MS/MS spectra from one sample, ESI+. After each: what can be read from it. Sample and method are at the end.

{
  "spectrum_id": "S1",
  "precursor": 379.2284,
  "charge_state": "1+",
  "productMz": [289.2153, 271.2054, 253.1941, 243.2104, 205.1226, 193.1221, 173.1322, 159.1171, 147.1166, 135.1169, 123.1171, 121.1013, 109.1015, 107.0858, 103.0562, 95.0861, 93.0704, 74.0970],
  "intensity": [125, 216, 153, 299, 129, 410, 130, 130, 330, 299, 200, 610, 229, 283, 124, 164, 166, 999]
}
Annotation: By mass alone: 109.1015 C8H13+, 107.0858 C8H11+, 95.0861 C7H11+, 93.0704 C7H9+, 74.0970 C4H12N+. No confident formula. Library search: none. Retention 344 s.

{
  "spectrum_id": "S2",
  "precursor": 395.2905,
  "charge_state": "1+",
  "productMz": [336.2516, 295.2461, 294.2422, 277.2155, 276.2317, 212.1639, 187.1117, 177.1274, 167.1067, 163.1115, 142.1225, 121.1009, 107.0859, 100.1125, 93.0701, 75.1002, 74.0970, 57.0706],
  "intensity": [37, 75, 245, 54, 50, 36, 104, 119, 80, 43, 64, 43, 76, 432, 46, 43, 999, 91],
  "annotation": ["", "", "", "", "C18H30NO+", "", "C13H15O+", "C12H17O+", "C10H15O2+", "C11H15O+", "C8H16NO+", "", "C8H11+", "C6H14N+", "C7H9+", "", "C4H12N+", "C4H9+"]
}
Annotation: Ion formula probably C22H39N2O4+. Confidence 0.59. Retention 318 s.

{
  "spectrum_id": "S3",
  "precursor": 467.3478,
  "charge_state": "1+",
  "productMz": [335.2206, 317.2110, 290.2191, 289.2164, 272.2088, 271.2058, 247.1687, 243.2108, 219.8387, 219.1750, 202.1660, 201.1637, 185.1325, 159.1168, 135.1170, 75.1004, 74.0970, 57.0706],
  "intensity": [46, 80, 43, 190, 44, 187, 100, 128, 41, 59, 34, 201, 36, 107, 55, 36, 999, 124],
  "annotation": ["", "", "", "C19H29O2+", "", "", "C16H23O2+", "C18H27+", "", "C15H23O+", "", "C15H21+", "", "", "", "", "C4H12N+", "C4H9+"]
}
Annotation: Ion formula probably C26H47N2O5+. This ion alone may not settle the call. Confidence 0.78. Retention 315 s.

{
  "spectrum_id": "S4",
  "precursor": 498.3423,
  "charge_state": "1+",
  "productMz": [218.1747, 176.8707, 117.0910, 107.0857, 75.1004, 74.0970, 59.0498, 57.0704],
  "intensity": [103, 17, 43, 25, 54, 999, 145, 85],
  "annotation": ["C11H24NO3+", "", "C6H13O2+", "", "", "C4H12N+", "C3H7O+", "C4H9+"]
}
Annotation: Ion formula probably C27H48NO7+. Confidence 0.75. Retention 320 s.

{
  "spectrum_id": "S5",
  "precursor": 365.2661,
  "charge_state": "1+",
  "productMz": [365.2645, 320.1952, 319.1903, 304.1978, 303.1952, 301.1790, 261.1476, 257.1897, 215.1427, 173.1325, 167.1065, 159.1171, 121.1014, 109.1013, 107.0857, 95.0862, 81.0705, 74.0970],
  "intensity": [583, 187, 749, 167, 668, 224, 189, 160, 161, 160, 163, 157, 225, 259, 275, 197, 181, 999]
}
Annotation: By mass alone: 109.1013 C8H13+, 107.0857 C8H11+, 81.0705 C6H9+. No confident formula. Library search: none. Retention 336 s.

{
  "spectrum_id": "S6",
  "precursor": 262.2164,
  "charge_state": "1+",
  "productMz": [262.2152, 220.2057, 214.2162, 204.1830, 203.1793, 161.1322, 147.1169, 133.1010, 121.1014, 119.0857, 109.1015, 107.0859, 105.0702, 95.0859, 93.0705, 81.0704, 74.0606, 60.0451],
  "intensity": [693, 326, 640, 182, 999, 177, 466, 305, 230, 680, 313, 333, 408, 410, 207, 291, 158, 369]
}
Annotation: Losses from the precursor: C2H2O to 220.2057. By mass alone: 119.0857 C9H11+, 109.1015 C8H13+, 107.0859 C8H11+, 105.0702 C8H9+, 95.0859 C7H11+, 93.0705 C7H9+, 81.0704 C6H9+, 74.0606 C3H8NO+. No confident formula. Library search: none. Retention 338 s.

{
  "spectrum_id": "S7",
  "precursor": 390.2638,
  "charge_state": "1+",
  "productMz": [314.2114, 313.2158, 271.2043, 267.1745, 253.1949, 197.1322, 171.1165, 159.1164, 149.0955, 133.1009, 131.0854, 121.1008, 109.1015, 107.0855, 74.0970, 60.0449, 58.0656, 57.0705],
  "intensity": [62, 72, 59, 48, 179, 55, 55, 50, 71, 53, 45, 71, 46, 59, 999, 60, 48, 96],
  "annotation": ["C20H28NO2+ (C3H8O2 lost)", "C21H29O2+ (C2H7NO2 lost)", "", "", "C19H25+", "C15H17+", "C13H15+", "", "C10H13O+", "", "", "", "C8H13+", "C8H11+", "C4H12N+", "C2H6NO+", "C3H8N+", "C4H9+"]
}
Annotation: Ion formula probably C23H36NO4+. Confidence 0.83. Retention 323 s.
Structure candidates, most likely first: CC(=O)OC1=CC2=CCC3C(CCC4(C)C(OC(C)=O)CCC34)C2(C)CC1 as [M+NH4]+, p=20%; CC(=O)OC1CCC2(C)C(=CCC3C2CCC2(C)C3CC3OC32C(C)=O)C1 as [M+NH4]+, p=16%; CC(=O)OC1CCC2(CN)C(=CCC3C2CCC2(C)C(OC(C)=O)CCC32)C1 as [M+H]+, p=5%; something else, p=59%

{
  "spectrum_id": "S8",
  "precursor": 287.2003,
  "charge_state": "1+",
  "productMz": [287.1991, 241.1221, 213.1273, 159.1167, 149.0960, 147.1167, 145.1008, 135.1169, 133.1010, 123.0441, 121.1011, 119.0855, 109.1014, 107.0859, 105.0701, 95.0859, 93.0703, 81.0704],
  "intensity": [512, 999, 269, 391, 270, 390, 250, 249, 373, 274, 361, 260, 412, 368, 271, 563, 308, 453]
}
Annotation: By mass alone: 149.0960 C10H13O+, 123.0441 C7H7O2+, 119.0855 C9H11+, 109.1014 C8H13+, 107.0859 C8H11+, 105.0701 C8H9+, 95.0859 C7H11+, 93.0703 C7H9+, 81.0704 C6H9+. No confident formula. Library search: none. Retention 325 s.

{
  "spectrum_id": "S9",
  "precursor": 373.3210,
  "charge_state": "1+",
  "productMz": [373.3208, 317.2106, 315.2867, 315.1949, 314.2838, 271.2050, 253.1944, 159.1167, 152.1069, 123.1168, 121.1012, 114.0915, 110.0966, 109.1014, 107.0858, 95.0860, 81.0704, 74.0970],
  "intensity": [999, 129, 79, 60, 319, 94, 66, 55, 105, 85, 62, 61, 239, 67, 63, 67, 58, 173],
  "annotation": ["precursor", "", "", "", "C22H36N+ (C2H5NO lost)", "", "", "", "C9H14NO+", "", "", "C6H12NO+", "C7H12N+", "C8H13+", "C8H11+", "C7H11+", "C6H9+", "C4H12N+"]
}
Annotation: Likely formula C24H40N2O ([M+H]+, ion C24H41N2O+). Confidence 0.77. Retention 346 s.

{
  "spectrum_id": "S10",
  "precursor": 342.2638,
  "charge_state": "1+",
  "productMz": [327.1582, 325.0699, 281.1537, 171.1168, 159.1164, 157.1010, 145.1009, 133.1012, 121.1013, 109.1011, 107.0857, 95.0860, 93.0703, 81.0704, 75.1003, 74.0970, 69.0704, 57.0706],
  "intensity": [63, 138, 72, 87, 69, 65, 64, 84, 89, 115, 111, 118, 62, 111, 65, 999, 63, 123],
  "annotation": ["", "", "", "C13H15+", "", "C12H13+", "", "", "", "C8H13+", "C8H11+", "C7H11+", "C7H9+", "C6H9+", "", "C4H12N+", "C5H9+", "C4H9+"]
}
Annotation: Ion formula probably C19H36NO4+. Confidence 0.61. Retention 331 s.

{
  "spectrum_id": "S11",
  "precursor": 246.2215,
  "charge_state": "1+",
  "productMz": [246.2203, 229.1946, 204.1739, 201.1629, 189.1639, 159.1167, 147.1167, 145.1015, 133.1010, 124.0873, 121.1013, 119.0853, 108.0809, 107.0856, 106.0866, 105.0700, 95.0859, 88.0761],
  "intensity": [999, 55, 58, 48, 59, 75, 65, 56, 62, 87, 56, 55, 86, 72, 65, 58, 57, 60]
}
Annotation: Losses from the precursor: NH3 to 229.1946, C3H6 to 204.1739. By mass alone: 119.0853 C9H11+, 108.0809 C7H10N+, 107.0856 C8H11+, 105.0700 C8H9+, 95.0859 C7H11+. No confident formula. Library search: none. Retention 320 s.

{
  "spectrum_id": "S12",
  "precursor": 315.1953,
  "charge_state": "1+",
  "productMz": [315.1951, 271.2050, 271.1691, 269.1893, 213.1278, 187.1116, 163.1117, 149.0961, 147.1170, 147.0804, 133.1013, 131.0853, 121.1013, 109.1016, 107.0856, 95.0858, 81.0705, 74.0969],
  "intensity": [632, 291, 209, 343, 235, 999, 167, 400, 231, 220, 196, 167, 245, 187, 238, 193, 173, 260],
  "annotation": ["precursor", "", "C18H23O2+ (C2H4O lost)", "", "C15H17O+", "C13H15O+", "C11H15O+", "C10H13O+", "", "C10H11O+", "", "", "", "C8H13+", "C8H11+", "C7H11+", "C6H9+", ""]
}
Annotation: [M+H]+ of C20H26O3; probably CC(C)c1ccc2c(c1)C(=O)CC1C(C)(C(=O)O)CCCC21C or a near isomer. Likely class: Prenol lipids. Confidence 0.73. Retention 316 s.
Structure candidates for C20H26O3 [M+H]+, most likely first: CC(C)c1ccc2c(c1)C(=O)CC1C(C)(C(=O)O)CCCC21C, p=12%; 12-Oxograndiflorenic acid, C=C1CC23CCC4C(C)(C(=O)O)CCCC4(C)C2=CC(=O)C1C3, p=4%; CC(C)c1ccc2c(c1)C(=O)CC1C(C)(OC=O)CCCC21C, p=4%; CC(C)c1ccc2c(c1)C(=O)CC1(C)C(C(=O)O)CCCC21C, p=3%; something else, p=77%

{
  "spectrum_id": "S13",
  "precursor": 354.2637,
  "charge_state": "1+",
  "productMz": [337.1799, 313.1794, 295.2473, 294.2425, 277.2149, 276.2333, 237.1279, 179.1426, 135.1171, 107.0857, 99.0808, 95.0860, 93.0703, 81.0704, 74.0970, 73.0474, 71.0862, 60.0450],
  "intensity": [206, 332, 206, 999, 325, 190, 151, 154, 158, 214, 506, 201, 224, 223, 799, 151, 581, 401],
  "annotation": ["", "", "", "C18H32NO2+ (C2H4O2 lost)", "", "C18H30NO+ (C2H6O3 lost)", "", "C12H19O+", "", "C8H11+", "C6H11O+", "C7H11+", "C7H9+", "C6H9+", "C4H12N+", "", "C5H11+", "C2H6NO+"]
}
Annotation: Likely formula C20H35NO4 ([M+H]+, ion C20H36NO4+). Confidence 0.83. Retention 315 s.

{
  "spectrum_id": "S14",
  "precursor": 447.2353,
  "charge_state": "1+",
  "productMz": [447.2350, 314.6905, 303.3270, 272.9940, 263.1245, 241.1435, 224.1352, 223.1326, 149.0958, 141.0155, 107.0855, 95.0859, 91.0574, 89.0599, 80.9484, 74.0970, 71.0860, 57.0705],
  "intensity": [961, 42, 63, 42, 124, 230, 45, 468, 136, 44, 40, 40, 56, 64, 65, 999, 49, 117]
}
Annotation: By mass alone: 89.0599 C4H9O2+, 74.0970 C4H12N+. No confident formula. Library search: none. Retention 308 s.

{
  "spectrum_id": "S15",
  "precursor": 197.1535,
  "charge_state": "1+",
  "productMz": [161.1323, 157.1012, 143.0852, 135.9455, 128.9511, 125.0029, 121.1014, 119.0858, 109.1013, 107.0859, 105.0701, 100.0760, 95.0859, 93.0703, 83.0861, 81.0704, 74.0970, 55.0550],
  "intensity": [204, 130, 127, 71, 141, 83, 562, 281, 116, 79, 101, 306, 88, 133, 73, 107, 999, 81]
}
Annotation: Likely formula C12H20O2 ([M+H]+, ion C12H21O2+). Some main peaks are unassigned, so the spectrum may be mixed. Retention 325 s.

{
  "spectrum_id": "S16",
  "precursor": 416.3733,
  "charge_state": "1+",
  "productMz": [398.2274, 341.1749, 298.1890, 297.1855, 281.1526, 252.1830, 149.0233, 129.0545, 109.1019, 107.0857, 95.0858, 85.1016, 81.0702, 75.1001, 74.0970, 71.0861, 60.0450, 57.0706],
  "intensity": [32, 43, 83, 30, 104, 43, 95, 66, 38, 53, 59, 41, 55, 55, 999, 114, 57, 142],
  "annotation": ["", "", "", "", "", "", "", "C6H9O3+", "", "C8H11+", "C7H11+", "C6H13+", "C6H9+", "", "", "C5H11+", "", "C4H9+"]
}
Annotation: Ion formula probably C24H50NO4+. Confidence 0.86. Retention 331 s.

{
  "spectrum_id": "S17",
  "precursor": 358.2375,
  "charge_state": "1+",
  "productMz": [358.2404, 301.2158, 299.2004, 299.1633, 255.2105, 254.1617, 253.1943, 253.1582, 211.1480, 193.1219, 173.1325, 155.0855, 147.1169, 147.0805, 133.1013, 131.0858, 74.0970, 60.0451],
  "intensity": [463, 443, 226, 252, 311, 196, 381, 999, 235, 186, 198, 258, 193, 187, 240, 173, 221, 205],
  "annotation": ["precursor", "C20H29O2+ (C2H3NO lost)", "C20H27O2+ (C2H5NO lost)", "", "C19H27+", "", "", "C18H21O+", "C16H19+", "C12H17O2+", "", "C12H11+", "", "C10H11O+", "", "", "C4H12N+", "C2H6NO+"]
}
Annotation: Ion formula probably C22H32NO3+. Confidence 0.77. Retention 340 s.

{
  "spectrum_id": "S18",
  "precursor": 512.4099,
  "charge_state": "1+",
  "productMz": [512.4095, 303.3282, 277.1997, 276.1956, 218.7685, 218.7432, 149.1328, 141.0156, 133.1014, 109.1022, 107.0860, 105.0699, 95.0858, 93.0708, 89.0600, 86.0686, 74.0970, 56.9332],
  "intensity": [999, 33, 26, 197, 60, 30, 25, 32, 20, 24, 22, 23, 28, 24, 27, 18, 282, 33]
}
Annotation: Tentative formulas, best first: C33H54NO3+, score 0.73. The first would be C33H53NO3 as [M+H]+. Assuming C33H54NO3+: fragment formulas: 276.1956 C17H26NO2+, 149.1328 C11H17+, 109.1022 C8H13+, 107.0860 C8H11+, 105.0699 C8H9+, 95.0858 C7H11+, 93.0708 C7H9+, 74.0970 C4H12N+. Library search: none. Retention 321 s.

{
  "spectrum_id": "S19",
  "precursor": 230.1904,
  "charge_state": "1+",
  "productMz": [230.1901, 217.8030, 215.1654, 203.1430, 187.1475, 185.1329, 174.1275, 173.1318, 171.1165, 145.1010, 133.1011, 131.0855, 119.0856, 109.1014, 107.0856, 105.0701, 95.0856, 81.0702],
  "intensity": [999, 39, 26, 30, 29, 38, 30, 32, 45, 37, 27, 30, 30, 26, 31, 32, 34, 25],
  "annotation": ["precursor", "", "", "", "C14H19+ (C2H5N lost)", "C14H17+ (C2H7N lost)", "C12H16N+ (C4H8 lost)", "", "C13H15+ (C3H9N lost)", "", "", "", "C9H11+", "C8H13+", "C8H11+", "C8H9+", "C7H11+", "C6H9+"]
}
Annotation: Ion formula probably C16H24N+. Confidence 0.64. Retention 311 s.

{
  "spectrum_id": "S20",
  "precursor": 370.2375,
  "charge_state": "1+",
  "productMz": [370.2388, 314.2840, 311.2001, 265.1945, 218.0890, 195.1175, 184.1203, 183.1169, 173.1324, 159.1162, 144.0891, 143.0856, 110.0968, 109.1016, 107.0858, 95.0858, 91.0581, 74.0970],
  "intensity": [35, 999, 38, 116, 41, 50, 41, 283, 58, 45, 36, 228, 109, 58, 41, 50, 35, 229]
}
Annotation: Ion formula probably C23H32NO3+. Some main peaks are unassigned, so the spectrum may be mixed. Retention 330 s.

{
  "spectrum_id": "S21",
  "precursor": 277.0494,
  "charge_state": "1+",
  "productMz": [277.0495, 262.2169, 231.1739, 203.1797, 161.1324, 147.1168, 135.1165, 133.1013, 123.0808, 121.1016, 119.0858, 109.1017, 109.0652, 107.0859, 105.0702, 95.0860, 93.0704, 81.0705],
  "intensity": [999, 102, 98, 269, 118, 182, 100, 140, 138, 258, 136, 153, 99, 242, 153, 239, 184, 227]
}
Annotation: By mass alone: 123.0808 C8H11O+, 119.0858 C9H11+, 109.1017 C8H13+, 109.0652 C7H9O+, 107.0859 C8H11+, 105.0702 C8H9+, 95.0860 C7H11+, 93.0704 C7H9+, 81.0705 C6H9+. No confident formula. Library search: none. Retention 338 s.

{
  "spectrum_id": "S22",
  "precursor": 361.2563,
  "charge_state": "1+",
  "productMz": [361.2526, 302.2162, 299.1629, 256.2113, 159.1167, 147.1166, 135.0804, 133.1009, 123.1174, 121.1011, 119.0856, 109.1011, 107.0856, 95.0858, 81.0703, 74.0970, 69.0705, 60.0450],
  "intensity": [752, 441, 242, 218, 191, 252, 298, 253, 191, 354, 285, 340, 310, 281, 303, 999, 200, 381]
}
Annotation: Ion formula probably C22H34NO3+. What was isolated is the M+1 isotope of that ion. Confidence 0.85. Retention 303 s.

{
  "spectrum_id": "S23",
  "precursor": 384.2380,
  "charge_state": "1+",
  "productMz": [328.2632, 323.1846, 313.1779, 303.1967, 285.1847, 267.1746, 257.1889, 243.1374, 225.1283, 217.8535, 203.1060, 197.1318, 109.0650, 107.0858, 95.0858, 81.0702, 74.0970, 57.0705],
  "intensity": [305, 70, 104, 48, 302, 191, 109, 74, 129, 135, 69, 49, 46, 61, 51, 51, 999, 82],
  "annotation": ["", "", "", "C19H27O3+ (CH7NO3 lost)", "C19H25O2+ (CH9NO4 lost)", "C19H23O+", "", "", "", "", "C13H15O2+", "", "C7H9O+", "C8H11+", "C7H11+", "C6H9+", "", "C4H9+"]
}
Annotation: Ion formula C20H34NO6+; adduct and structure open. A better scan would help confirm this. Confidence 0.98. Retention 301 s.

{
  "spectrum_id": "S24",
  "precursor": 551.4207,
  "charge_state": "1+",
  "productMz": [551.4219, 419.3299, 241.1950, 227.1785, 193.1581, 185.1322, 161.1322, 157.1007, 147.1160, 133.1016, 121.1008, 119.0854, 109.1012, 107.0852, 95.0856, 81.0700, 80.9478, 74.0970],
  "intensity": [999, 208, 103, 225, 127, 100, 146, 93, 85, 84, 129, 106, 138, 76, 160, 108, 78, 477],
  "annotation": ["precursor", "", "C18H25+", "", "C13H21O+", "C14H17+", "C12H17+", "C12H13+", "", "", "", "C9H11+", "C8H13+", "C8H11+", "C7H11+", "C6H9+", "", "C4H12N+"]
}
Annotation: Likely formula C35H54N2O3 ([M+H]+, ion C35H55N2O3+). A better scan would help confirm this. Confidence 0.73. Retention 323 s.

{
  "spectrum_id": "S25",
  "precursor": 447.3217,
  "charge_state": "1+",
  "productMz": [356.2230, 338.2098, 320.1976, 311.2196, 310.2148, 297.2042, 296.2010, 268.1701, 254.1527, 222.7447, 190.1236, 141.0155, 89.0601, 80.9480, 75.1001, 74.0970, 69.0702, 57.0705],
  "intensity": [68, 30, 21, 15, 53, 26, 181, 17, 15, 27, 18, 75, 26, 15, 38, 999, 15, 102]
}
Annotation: By mass alone: 74.0970 C4H12N+. Tentative formulas, best first: C26H43N2O4+, score 0.30. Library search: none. Retention 311 s.

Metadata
Source given for the study: environmental samples
MS platform: Q Exactive HF
Preparation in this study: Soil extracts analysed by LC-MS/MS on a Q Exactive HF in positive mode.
Method: positive mode LC-MS/MS, Q Exactive HF
Setting: forest
Material: forest soil
Dataset: Tuebingen Forest Soil Meta-Metabolome
Repository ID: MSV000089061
